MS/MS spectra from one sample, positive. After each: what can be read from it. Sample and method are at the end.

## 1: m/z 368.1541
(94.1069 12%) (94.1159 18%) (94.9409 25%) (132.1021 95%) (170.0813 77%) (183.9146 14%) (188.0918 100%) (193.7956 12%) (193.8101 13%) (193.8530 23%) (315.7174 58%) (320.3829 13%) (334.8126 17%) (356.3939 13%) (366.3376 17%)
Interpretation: Neutral losses: C6H12O6 to 188.0918. Ranked ion formulas (unconfirmed): C14H26NO10+ (36% of fragment height). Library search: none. It comes off at 1493 s. Collision energy 35.

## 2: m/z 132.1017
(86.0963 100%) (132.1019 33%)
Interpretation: C6H14NO2+; most likely C6H13NO2 as [M+H]+. No structure assigned. (p = 0.89). It comes off at 1500 s. Collision energy 35.
Peaks: 86.0963 C5H12N+ loss of CH2O2; 132.1019 C6H14NO2+ (precursor)
Possible structures for C6H13NO2 [M+H]+ (probability): Isoleucine, CCC(C)C(N)C(=O)O 15%; Leucine, CC(C)CC(N)C(=O)O 6%; 3-aminopentan-3-yl formate, CCC(N)(CC)OC=O 3%; other 76%

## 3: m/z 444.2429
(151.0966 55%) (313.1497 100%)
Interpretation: Ranked ion formulas (unconfirmed): C18H38NO11+ (82% of fragment height). The first would be C18H34O11 as [M+NH4]+. Assuming C18H38NO11+: peaks explained: 313.1497 C12H25O9+, 151.0966 C6H15O4+. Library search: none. It comes off at 1539 s. Collision energy 35.

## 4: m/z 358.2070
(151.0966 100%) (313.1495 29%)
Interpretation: Neutral losses: C2H7N to 313.1495. Ranked ion formulas (unconfirmed): C14H32NO9+ (77% of fragment height). Assuming C14H32NO9+: assigned ions: 313.1495 C12H25O9+, 151.0966 C6H15O4+. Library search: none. It comes off at 1543 s. Collision energy 35.

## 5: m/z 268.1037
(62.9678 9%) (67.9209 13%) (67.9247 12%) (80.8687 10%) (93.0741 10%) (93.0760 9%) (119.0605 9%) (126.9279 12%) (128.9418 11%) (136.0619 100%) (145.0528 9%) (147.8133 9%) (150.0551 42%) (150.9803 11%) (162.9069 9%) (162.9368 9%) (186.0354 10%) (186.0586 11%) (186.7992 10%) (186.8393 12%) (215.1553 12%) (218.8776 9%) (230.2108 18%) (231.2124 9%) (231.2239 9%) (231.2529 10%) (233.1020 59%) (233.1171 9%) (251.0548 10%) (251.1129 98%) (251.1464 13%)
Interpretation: Tentative composition C10H14N5O4+. Much of the strong signal is not assigned to this ion. It comes off at 1550 s. Collision energy 35.

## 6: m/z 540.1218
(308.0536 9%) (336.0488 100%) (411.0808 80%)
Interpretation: Neutral losses: C5H7NO3 to 411.0808. Ranked ion formulas (unconfirmed): C18H27N3O14P+ (100% of fragment height). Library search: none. It comes off at 1568 s. Collision energy 35.

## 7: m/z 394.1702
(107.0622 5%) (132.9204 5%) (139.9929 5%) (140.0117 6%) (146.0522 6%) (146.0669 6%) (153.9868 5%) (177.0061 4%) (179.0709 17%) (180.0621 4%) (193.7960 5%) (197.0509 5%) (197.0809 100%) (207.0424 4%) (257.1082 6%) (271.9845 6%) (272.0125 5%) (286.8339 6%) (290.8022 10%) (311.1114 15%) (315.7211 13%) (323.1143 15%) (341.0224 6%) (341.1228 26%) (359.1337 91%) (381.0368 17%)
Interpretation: [M+NH4]+ of C16H24O10; a weak lead is loganic acid, CC1C(O)CC2C(C(=O)O)=COC(OC3OC(CO)C(O)C(O)C3O)C21 or something close to it. (p = 0.62). It comes off at 1584 s. Collision energy 35.
Peaks: 179.0709 C10H11O3+; 197.0809 C10H13O4+; 311.1114 C15H19O7+ loss of CH9NO3; 341.1228 C16H21O8+ loss of 2 H2O + NH3; 359.1337 C16H23O9+ loss of H2O + NH3
Possible structures for C16H24O10 [M+NH4]+ (probability): loganic acid, CC1C(O)CC2C(C(=O)O)=COC(OC3OC(CO)C(O)C(O)C3O)C21 62%; CC12OC1(CO)C1C(OC3OC(CO)C(O)C(O)C3O)OC=CC1C2O 4%; Mussaenosidic acid, CC1(O)CCC2C(C(=O)O)=COC(OC3OC(CO)C(O)C(O)C3O)C21 3%; other 31%

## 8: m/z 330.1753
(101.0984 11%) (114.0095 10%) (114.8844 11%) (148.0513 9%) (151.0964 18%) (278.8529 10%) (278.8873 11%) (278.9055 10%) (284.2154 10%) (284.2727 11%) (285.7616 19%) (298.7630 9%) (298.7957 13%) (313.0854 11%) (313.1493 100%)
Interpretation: Neutral losses: NH3 to 313.1493. Ranked ion formulas (unconfirmed): C12H28NO9+ (35% of fragment height). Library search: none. It comes off at 1613 s. Collision energy 35.

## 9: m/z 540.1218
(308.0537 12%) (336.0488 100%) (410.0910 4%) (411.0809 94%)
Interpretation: Neutral losses: C5H7NO3 to 411.0809. Ranked ion formulas (unconfirmed): C29H22N3O6S+ (72% of fragment height). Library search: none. It comes off at 1623 s. Collision energy 35.

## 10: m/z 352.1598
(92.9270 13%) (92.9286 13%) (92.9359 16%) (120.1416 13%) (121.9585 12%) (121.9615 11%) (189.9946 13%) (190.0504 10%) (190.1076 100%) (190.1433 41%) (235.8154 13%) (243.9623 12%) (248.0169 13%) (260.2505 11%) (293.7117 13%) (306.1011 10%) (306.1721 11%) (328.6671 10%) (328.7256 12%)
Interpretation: Neutral losses: C6H10O5 to 190.1076. Ranked ion formulas (unconfirmed): C14H26NO9+ (26% of fragment height). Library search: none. It comes off at 1656 s. Collision energy 35.

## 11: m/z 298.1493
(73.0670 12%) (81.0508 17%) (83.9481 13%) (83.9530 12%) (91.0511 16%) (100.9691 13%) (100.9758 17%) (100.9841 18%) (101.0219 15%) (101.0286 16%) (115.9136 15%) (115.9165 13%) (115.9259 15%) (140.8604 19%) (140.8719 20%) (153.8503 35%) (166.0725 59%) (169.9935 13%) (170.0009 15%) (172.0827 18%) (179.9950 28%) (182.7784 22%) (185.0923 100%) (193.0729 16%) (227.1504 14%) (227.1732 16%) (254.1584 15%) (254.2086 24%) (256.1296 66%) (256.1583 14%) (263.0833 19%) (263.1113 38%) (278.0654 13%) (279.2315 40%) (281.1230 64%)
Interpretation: Neutral losses: NH3 to 281.1230, H2O + NH3 to 263.1113. Formula: undetermined. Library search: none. It comes off at 1660 s. Collision energy 35.

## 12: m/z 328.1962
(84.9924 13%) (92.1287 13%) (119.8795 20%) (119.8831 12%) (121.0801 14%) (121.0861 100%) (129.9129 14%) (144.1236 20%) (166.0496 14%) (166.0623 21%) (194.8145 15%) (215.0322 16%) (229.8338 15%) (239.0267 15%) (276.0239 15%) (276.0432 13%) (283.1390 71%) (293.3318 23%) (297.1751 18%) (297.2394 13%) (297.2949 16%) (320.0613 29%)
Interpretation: Neutral losses: C2H7N to 283.1390. Ranked ion formulas (unconfirmed): C13H30NO8+ (33% of fragment height). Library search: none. It comes off at 1667 s. Collision energy 35.

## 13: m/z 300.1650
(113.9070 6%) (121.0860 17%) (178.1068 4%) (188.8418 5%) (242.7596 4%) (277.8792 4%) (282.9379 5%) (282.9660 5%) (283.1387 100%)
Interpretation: Neutral losses: NH3 to 283.1387. Ranked ion formulas (unconfirmed): C11H26NO8+ (44% of fragment height). Assuming C11H26NO8+: fragments: 283.1387 C11H23O8+, 178.1068 C7H16NO4+, 121.0860 C5H13O3+. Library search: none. It comes off at 1671 s. Collision energy 35.

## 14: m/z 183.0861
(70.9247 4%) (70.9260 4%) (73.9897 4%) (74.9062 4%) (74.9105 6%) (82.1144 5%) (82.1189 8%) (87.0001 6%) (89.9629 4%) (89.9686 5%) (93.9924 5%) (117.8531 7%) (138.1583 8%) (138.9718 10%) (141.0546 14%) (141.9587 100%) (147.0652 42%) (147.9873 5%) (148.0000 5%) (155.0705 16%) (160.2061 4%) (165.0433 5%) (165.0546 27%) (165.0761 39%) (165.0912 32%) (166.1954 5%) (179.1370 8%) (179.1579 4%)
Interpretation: Ion formula C6H15O6+; adduct and structure open. Much of the strong signal is not assigned to this ion. It comes off at 1696 s. Collision energy 35.

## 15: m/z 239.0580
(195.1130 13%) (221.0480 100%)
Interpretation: Neutral losses: H2O to 221.0480. Ranked ion formulas (unconfirmed): C11H12ClN2O2+ (33% of fragment height); C8H15O6S+ (29% of fragment height). The first would be C11H11ClN2O2 as [M+H]+. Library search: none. It comes off at 1717 s. Collision energy 35.

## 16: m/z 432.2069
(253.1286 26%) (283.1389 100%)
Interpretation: Formula: undetermined. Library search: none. It comes off at 1740 s. Collision energy 35.

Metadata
Listed for the study as a whole: Petroselinum crispum, blank sample
Mass spectrometer: LTQ-FT (Thermo Fisher Scientific)
Run details: organism: Petroselinum crispum; cultivar: Paramount; treatment: greenhouse grown, 34S labeled; tissue: shoot
Title: LC-MS analysis of parsley
